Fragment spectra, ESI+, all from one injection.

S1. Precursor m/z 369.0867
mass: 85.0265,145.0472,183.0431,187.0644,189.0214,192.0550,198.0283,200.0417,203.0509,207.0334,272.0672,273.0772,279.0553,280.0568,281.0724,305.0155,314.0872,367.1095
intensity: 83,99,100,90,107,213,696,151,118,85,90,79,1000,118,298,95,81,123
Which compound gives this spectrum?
Precursor loses C6H12O6 to 189.0214. Ranked ion formulas (unconfirmed): C14H17N4O6S+, score 0.25. Retention time: 16 s.

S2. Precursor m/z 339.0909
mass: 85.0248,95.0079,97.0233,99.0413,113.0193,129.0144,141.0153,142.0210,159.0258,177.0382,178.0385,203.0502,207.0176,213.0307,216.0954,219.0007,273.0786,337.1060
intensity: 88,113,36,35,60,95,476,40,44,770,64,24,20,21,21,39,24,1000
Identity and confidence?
Tentative composition C12H19O11+. This ion alone may not settle the call. Much of the strong signal is not assigned to this ion. Retention time: 17 s.

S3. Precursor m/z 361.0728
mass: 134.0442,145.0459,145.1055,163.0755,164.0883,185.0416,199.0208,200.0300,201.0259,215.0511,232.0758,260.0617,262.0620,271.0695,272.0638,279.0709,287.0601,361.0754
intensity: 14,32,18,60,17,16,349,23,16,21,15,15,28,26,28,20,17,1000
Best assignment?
Tentatively ascorbyl glucoside, O=C1OC(C(O)CO)C(O)=C1OC1OC(CO)C(O)C(O)C1O or a related isomer (C12H18O11, [M+Na]+). Retention time: 17 s.
Structure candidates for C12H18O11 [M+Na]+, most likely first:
  ascorbyl glucoside, O=C1OC(C(O)CO)C(O)=C1OC1OC(CO)C(O)C(O)C1O 0.58
  other 0.42
Peak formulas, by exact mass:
  m/z 145.0459 C4H10NaO4+
  m/z 163.0755 C10H11O2+ loss of C2H7NaO9
  m/z 185.0416 C6H10NaO5+ loss of C6H8O6
  m/z 199.0208 C6H8NaO6+ loss of C6H10O5
  m/z 215.0511 C7H12NaO6+ loss of C5H6O5
  m/z 279.0709 C10H15O9+ loss of C2H3NaO2
  m/z 287.0601 C8H15O11+ loss of C4H3Na
  m/z 361.0754 C12H18NaO11+ (precursor)

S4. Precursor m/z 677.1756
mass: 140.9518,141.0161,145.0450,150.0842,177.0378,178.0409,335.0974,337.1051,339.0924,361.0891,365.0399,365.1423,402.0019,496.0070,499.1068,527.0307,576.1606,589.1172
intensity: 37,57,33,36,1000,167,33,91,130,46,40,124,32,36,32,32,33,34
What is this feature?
Tentative composition C24H37O22+. Retention time: 18 s.
Peak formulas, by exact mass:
  m/z 141.0161 C6H5O4+
  m/z 177.0378 C6H9O6+
  m/z 337.1051 C20H17O5+
  m/z 339.0924 C12H19O11+
  m/z 361.0891 C18H17O8+
  m/z 365.1423 C15H25O10+

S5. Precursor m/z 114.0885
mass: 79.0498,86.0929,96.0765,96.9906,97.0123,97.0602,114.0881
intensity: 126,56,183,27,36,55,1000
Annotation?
Precursor loses H2O to 96.0765, CO to 86.0929. Retention time: 20 s.

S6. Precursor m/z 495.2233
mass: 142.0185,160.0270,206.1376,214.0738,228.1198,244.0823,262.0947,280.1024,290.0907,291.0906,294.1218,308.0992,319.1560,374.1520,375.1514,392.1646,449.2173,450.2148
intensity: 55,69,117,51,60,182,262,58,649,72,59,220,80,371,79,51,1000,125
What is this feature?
Precursor loses CH2O2 to 449.2173. Ranked ion formulas (unconfirmed): C26H31N4O6+, score 0.08. Retention time: 53 s.

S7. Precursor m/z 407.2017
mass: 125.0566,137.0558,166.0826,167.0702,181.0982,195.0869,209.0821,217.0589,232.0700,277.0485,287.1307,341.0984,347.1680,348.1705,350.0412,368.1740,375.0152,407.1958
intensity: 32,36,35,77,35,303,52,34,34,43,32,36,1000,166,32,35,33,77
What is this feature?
Tentative composition C20H32NaO7+. This spectrum alone may not be enough to confirm it. Much of the strong signal is not assigned to this ion. Retention time: 133 s.

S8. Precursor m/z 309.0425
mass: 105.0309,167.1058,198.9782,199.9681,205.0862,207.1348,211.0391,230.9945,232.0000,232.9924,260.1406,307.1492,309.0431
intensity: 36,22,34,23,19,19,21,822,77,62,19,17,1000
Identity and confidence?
[M+H]+ of C14H12O6S; best candidate, uncertain: Sulisobenzone, COc1cc(O)c(C(=O)c2ccccc2)cc1S(=O)(=O)O. Likely class: Benzene and substituted derivatives. Retention time: 165 s.
Structure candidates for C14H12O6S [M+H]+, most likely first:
  Sulisobenzone, COc1cc(O)c(C(=O)c2ccccc2)cc1S(=O)(=O)O 0.58
  2-benzoyl-3-hydroxy-5-methoxybenzenesulfonic acid, COc1cc(O)c(C(=O)c2ccccc2)c(S(=O)(=O)O)c1 0.06
  other 0.36
Peak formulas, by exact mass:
  m/z 230.9945 C8H7O6S+ loss of C6H6
  m/z 309.0431 C14H13O6S+ (precursor)

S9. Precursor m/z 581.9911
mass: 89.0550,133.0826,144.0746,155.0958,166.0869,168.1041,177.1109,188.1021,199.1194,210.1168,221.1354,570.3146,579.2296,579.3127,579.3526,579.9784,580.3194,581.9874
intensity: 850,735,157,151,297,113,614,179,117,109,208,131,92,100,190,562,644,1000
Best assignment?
Small ions: 144.0746 C5H10N3O2+. Retention time: 186 s.

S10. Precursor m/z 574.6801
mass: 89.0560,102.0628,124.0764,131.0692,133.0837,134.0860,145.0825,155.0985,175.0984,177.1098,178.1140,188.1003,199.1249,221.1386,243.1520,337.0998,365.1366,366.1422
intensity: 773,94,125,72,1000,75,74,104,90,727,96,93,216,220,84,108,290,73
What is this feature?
Small ions: 124.0764 C7H10NO+. Retention time: 186 s.

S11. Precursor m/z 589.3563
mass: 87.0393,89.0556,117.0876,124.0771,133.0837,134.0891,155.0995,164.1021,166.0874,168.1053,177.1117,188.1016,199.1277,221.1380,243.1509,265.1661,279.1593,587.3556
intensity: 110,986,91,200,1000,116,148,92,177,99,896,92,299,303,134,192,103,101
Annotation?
No annotation. Retention time: 187 s.

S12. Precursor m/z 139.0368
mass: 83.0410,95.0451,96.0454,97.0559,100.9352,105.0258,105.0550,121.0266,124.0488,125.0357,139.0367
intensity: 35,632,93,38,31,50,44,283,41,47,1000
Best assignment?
Likely formula C5H8O3 ([M+Na]+, ion C5H8NaO3+). This scan alone may not settle the call. Retention time: 225 s.
Structure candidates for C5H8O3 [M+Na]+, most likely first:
  Levulinic acid, CC(=O)CCC(=O)O 0.34
  other 0.66
Peak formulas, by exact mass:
  m/z 95.0451 C4H8NaO+ loss of CO2
  m/z 121.0266 C5H6NaO2+ loss of H2O
  m/z 139.0367 C5H8NaO3+ (precursor)

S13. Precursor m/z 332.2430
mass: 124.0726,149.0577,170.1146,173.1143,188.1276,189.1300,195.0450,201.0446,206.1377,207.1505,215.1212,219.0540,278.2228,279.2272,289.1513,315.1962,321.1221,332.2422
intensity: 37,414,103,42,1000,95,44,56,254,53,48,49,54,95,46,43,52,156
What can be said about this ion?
Likely formula C17H33NO5 ([M+H]+, ion C17H34NO5+). Likely class: Fatty Acyls. This scan alone may not settle the call. Retention time: 232 s.
Structure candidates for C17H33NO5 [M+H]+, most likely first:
  CCCCCCCC(=O)OCCCNC(=O)C(O)C(C)(C)CO (in silico) 0.15
  other 0.85
Peak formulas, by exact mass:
  m/z 149.0577 C9H9O2+ loss of C8H25NO3
  m/z 188.1276 C9H18NO3+ loss of C8H16O2
  m/z 206.1377 C9H20NO4+ loss of C8H14O
  m/z 332.2422 C17H34NO5+ (precursor)

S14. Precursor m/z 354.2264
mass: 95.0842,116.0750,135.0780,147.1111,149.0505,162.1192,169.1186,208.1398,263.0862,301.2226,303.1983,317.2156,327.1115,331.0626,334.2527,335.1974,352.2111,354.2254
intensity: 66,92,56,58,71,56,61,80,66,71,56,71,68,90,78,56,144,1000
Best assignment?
Ion formula C17H33NNaO5+; adduct and structure open. This ion alone may not settle the call. Retention time: 232 s.

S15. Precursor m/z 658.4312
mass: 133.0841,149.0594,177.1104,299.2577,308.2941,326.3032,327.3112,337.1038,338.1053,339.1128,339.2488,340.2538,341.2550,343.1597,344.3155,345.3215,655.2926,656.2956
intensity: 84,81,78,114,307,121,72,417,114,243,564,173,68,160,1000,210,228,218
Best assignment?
Ranked ion formulas (unconfirmed): C38H60NO8+, score 0.24. Retention time: 254 s.

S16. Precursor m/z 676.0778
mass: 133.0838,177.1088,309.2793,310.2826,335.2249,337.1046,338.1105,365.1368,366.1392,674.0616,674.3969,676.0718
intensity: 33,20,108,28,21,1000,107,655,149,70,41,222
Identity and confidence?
Ranked ion formulas (unconfirmed): C20H28N3O19P2+, score 0.21. Retention time: 267 s.

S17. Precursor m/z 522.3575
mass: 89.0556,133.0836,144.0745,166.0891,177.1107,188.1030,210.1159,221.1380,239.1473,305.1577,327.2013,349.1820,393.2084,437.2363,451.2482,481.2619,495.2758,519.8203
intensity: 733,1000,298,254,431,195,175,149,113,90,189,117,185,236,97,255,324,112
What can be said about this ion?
Small ions: 144.0745 C5H10N3O2+. Retention time: 303 s.

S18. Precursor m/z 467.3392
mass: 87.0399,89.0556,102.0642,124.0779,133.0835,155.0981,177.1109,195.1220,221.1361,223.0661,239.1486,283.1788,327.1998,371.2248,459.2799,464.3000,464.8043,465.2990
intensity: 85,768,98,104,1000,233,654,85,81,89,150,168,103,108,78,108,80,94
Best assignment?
Small ions: 102.0642 C3H8N3O+. Retention time: 305 s.

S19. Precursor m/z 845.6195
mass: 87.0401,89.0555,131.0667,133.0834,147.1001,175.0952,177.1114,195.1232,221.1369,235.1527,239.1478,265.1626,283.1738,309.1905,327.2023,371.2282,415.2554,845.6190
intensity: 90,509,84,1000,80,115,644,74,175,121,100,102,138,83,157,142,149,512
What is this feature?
Tentative composition C43H89O15+. Likely class: Organooxygen compounds. Retention time: 307 s.
Peak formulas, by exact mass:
  m/z 147.1001 C7H15O3+
  m/z 175.0952 C8H15O4+
  m/z 177.1114 C8H17O4+
  m/z 195.1232 C8H19O5+
  m/z 221.1369 C10H21O5+
  m/z 235.1527 C11H23O5+
  m/z 239.1478 C10H23O6+
  m/z 265.1626 C12H25O6+
  m/z 283.1738 C12H27O7+
  m/z 309.1905 C14H29O7+
  m/z 327.2023 C14H31O8+
  m/z 371.2282 C16H35O9+
  m/z 415.2554 C18H39O10+
  m/z 845.6190 C43H89O15+ (precursor)

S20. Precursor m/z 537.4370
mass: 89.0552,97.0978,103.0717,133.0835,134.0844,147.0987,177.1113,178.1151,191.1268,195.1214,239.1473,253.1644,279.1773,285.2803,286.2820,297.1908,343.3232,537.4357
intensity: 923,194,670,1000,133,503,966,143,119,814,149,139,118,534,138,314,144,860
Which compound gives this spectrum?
Tentative composition C29H61O8+. Retention time: 314 s.

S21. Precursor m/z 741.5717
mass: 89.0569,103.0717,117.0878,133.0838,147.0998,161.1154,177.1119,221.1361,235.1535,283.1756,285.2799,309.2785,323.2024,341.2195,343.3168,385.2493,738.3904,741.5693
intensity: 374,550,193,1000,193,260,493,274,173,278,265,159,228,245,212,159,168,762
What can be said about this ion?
Tentative composition C39H81O12+. Retention time: 328 s.
Peak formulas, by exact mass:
  m/z 147.0998 C7H15O3+
  m/z 161.1154 C8H17O3+
  m/z 177.1119 C8H17O4+
  m/z 221.1361 C10H21O5+
  m/z 235.1535 C11H23O5+
  m/z 283.1756 C12H27O7+
  m/z 285.2799 C18H37O2+
  m/z 309.2785 C20H37O2+
  m/z 343.3168 C21H43O3+
  m/z 741.5693 C39H81O12+ (precursor)

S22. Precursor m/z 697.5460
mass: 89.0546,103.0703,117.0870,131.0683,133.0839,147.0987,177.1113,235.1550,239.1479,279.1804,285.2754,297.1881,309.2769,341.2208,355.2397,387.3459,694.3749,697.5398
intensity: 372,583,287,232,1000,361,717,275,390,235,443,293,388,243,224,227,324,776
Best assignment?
Tentative composition C37H77O11+. Retention time: 329 s.
Structure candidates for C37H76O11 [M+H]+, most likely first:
  CCCCCCCCCCCCOCC(C)OCC(C)OCC(C)OCC(C)OCC(C)OCCOCCOCCOCCOCCO 0.17
  CCCCCCCCCCCCCCCCCOCCOCCOCCOCCOCCOCCOCCOCCOCCOCCO 0.06
  CCCCCCCCCCCCCOCC(C)OCC(C)OCC(C)OCC(C)OCCOCCOCCOCCOCCOCCO 0.06
  CCCCCCCCCCCCCCOCC(C)OCC(C)OCC(C)OCCOCCOCCOCCOCCOCCOCCO 0.05
  CCCCCCCCCCCCCCCCOCCOCCOCCOCCOCCOCCOCCOCCOCCOCCOC 0.03
  other 0.63
Peak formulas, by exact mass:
  m/z 131.0683 C6H11O3+
  m/z 235.1550 C11H23O5+
  m/z 239.1479 C10H23O6+
  m/z 279.1804 C13H27O6+
  m/z 285.2754 C18H37O2+
  m/z 297.1881 C13H29O7+
  m/z 309.2769 C20H37O2+
  m/z 387.3459 C23H47O4+
  m/z 697.5398 C37H77O11+ (precursor)

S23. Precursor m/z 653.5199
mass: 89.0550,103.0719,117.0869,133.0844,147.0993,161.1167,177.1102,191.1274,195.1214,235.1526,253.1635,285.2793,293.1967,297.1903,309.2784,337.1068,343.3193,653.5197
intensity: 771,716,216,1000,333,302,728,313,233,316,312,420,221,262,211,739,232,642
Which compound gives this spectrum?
Likely formula C35H72O10 ([M+H]+, ion C35H73O10+). Likely class: Organooxygen compounds. Retention time: 329 s.
Structure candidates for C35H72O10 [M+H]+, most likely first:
  CCCCCCCCCCCCOCC(C)OCC(C)OCC(C)OCC(C)OCC(C)OCCOCCOCCOCCO 0.14
  other 0.86
Peak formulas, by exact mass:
  m/z 147.0993 C7H15O3+
  m/z 161.1167 C8H17O3+
  m/z 191.1274 C9H19O4+
  m/z 195.1214 C8H19O5+
  m/z 235.1526 C11H23O5+
  m/z 253.1635 C11H25O6+
  m/z 285.2793 C18H37O2+
  m/z 293.1967 C14H29O6+
  m/z 297.1903 C13H29O7+
  m/z 309.2784 C20H37O2+
  m/z 343.3193 C21H43O3+
  m/z 653.5197 C35H73O10+ (precursor)

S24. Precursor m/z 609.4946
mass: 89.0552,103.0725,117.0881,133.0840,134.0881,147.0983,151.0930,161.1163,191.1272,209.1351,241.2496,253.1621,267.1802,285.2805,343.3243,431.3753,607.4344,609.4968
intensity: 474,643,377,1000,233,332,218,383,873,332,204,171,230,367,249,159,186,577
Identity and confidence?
Likely formula C33H68O9 ([M+H]+, ion C33H69O9+). Much of the strong signal is not assigned to this ion. Retention time: 331 s.

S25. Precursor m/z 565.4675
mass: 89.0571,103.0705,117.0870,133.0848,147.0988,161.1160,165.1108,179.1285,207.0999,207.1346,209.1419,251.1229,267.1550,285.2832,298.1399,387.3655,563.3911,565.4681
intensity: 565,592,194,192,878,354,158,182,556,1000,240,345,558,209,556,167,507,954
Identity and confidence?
Not annotated. Retention time: 333 s.

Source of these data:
Organism or sample type: Homo sapiens
Instrument: maXis
Study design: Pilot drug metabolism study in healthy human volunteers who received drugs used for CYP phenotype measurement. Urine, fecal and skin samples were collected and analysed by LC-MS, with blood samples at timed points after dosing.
Sample metadata: clinical group: healthy; material: skin
Title: DrugMetabolism
Keywords: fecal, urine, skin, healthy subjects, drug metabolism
